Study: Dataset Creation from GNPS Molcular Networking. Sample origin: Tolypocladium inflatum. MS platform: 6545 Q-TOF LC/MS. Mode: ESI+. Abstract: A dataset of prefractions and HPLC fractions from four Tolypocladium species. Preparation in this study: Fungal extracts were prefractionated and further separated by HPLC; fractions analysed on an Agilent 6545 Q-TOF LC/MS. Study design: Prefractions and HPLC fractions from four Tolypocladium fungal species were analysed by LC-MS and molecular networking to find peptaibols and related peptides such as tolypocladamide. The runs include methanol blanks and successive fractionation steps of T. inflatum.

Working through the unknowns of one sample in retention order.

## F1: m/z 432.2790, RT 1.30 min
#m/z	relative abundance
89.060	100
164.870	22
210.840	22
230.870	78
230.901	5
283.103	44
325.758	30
Best ion formula, uncertain: C18H42NO10+. A better scan would help confirm this. Much of the strong signal is not assigned to this ion.

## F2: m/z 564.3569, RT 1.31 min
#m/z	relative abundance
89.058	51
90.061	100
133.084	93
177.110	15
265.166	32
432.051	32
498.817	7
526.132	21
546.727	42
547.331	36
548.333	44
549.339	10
Best ion formula, uncertain: C24H54NO13+. Much of the strong signal is not assigned to this ion.

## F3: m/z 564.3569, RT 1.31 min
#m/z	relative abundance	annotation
59.048	30	C3H7O+
87.043	14	C4H7O2+
89.059	100	C4H9O2+
117.091	42	C6H13O2+
205.078	5
[M+NH4]+ of C24H50O13; probably dodecaethylene glycol, OCCOCCOCCOCCOCCOCCOCCOCCOCCOCCOCCOCCO or a near isomer. A better scan would help confirm this.
Candidates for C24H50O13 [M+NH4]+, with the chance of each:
  dodecaethylene glycol, OCCOCCOCCOCCOCCOCCOCCOCCOCCOCCOCCOCCO, p=26%
  not listed, p=74%
